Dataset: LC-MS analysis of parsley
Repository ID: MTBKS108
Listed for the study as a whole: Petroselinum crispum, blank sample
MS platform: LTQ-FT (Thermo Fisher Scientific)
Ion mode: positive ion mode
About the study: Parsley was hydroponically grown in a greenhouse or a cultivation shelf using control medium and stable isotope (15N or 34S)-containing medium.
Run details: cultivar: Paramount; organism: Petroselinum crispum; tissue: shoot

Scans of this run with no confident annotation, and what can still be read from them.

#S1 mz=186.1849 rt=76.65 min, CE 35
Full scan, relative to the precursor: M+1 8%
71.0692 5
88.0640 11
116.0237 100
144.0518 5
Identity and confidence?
Best ion formula, uncertain: C11H24NO+. This scan alone may not settle the call. Much of the strong signal is not assigned to this ion.

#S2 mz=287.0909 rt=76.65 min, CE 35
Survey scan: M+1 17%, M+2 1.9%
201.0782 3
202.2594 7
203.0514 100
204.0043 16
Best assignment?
Best ion formula, uncertain: C16H15O5+. This scan alone may not settle the call. Much of the strong signal is not assigned to this ion.

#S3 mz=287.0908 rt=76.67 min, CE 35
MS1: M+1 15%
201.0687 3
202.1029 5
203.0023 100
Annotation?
Best ion formula, uncertain: C16H15O5+. This scan alone may not settle the call. Much of the strong signal is not assigned to this ion.

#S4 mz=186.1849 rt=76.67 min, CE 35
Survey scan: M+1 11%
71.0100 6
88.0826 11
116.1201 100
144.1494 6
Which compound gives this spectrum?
Best ion formula, uncertain: C11H24NO+.

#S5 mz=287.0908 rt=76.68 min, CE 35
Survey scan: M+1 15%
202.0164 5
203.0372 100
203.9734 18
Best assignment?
Best ion formula, uncertain: C16H15O5+. This scan alone may not settle the call. Much of the strong signal is not assigned to this ion.

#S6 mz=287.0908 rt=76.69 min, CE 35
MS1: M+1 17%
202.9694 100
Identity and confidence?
Best ion formula, uncertain: C16H15O5+. This scan alone may not settle the call. Much of the strong signal is not assigned to this ion.

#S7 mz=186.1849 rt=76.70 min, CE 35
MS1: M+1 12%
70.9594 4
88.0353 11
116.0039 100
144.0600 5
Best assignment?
Best ion formula, uncertain: C11H24NO+. This scan alone may not settle the call. Much of the strong signal is not assigned to this ion.

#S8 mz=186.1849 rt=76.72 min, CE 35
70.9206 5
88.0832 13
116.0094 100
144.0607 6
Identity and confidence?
Best ion formula, uncertain: C11H24NO+. This scan alone may not settle the call. Much of the strong signal is not assigned to this ion. The spectrum may be mixed.

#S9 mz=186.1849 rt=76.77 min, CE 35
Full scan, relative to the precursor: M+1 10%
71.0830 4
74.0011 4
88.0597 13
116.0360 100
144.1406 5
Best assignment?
Best ion formula, uncertain: C11H24NO+. This scan alone may not settle the call. Much of the strong signal is not assigned to this ion.

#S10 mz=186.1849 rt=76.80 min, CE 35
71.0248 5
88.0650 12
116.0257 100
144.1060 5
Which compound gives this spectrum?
Best ion formula, uncertain: C11H24NO+. This scan alone may not settle the call. Much of the strong signal is not assigned to this ion. The spectrum may be mixed.

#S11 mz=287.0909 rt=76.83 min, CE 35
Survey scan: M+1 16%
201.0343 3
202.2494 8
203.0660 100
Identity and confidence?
Best ion formula, uncertain: C16H15O5+. Much of the strong signal is not assigned to this ion.

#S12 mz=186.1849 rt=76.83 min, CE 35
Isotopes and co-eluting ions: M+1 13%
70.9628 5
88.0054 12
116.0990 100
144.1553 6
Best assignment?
Best ion formula, uncertain: C11H24NO+. This scan alone may not settle the call. Much of the strong signal is not assigned to this ion.

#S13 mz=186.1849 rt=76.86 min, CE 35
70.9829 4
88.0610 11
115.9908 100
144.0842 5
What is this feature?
Best ion formula, uncertain: C11H24NO+. This scan alone may not settle the call. Much of the strong signal is not assigned to this ion. The spectrum may be mixed.

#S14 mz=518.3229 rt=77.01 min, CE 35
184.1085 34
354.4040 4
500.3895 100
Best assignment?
Best ion formula, uncertain: C26H49NO7P+. This scan alone may not settle the call. Much of the strong signal is not assigned to this ion. The spectrum may be mixed.

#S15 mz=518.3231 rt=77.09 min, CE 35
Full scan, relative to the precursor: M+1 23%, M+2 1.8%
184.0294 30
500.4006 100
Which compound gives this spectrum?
Best ion formula, uncertain: C26H49NO7P+. This scan alone may not settle the call. Much of the strong signal is not assigned to this ion.

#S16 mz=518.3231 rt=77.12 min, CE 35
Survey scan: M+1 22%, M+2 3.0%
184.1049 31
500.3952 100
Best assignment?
Best ion formula, uncertain: C26H49NO7P+. This scan alone may not settle the call. Much of the strong signal is not assigned to this ion.

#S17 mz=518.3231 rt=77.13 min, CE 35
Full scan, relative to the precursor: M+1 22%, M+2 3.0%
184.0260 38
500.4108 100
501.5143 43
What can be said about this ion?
Best ion formula, uncertain: C26H49NO7P+. This scan alone may not settle the call. Much of the strong signal is not assigned to this ion.

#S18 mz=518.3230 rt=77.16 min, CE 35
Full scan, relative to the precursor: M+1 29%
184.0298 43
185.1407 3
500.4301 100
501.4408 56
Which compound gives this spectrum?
Best ion formula, uncertain: C26H49NO7P+. This scan alone may not settle the call. Much of the strong signal is not assigned to this ion.

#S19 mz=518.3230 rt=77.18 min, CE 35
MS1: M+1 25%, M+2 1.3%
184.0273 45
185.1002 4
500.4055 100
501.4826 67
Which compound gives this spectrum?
Best ion formula, uncertain: C26H49NO7P+. This scan alone may not settle the call. Much of the strong signal is not assigned to this ion.

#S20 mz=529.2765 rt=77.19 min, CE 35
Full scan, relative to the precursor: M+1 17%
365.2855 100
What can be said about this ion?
Tentative formulas, best first: C28H42NaO8+ (68% of fragment height).

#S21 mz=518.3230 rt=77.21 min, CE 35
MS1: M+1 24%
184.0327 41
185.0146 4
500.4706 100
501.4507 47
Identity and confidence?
Best ion formula, uncertain: C26H49NO7P+. This scan alone may not settle the call. Much of the strong signal is not assigned to this ion.

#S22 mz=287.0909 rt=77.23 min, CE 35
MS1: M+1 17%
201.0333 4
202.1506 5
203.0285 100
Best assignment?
Best ion formula, uncertain: C16H15O5+. This scan alone may not settle the call. Much of the strong signal is not assigned to this ion.

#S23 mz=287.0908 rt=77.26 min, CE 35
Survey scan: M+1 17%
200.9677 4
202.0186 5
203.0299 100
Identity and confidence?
Best ion formula, uncertain: C16H15O5+. This scan alone may not settle the call. Much of the strong signal is not assigned to this ion.

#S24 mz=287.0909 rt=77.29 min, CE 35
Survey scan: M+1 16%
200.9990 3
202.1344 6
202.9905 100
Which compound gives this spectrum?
Best ion formula, uncertain: C16H15O5+. This scan alone may not settle the call. Much of the strong signal is not assigned to this ion.

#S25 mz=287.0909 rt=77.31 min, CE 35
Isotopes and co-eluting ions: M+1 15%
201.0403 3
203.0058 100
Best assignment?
Best ion formula, uncertain: C16H15O5+. This scan alone may not settle the call. Much of the strong signal is not assigned to this ion.

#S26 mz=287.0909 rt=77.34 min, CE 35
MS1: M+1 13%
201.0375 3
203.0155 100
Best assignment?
Best ion formula, uncertain: C16H15O5+. This scan alone may not settle the call. Much of the strong signal is not assigned to this ion.

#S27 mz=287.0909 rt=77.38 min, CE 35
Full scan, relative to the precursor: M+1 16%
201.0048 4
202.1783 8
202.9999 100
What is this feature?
Best ion formula, uncertain: C16H15O5+. This scan alone may not settle the call. Much of the strong signal is not assigned to this ion.

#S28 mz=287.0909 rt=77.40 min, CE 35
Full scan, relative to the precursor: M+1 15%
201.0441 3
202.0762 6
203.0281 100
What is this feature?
Best ion formula, uncertain: C16H15O5+. This scan alone may not settle the call. Much of the strong signal is not assigned to this ion.

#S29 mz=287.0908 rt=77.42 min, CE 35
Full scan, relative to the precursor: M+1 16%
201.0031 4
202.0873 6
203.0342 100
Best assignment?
Best ion formula, uncertain: C16H15O5+. Likely class: Coumarins and derivatives.
Peak formulas, by exact mass: 203.0342: C11H7O4+ loss of C5H8O
Chance of each structure for C16H14O5 [M+H]+: 26% Oxypeucedanin, CC1(C)OC1COc1c2ccoc2cc2oc(=O)ccc12 | 4% Pabulenol, C=C(C)C(O)COc1c2ccoc2cc2oc(=O)ccc12 | 70% none of these
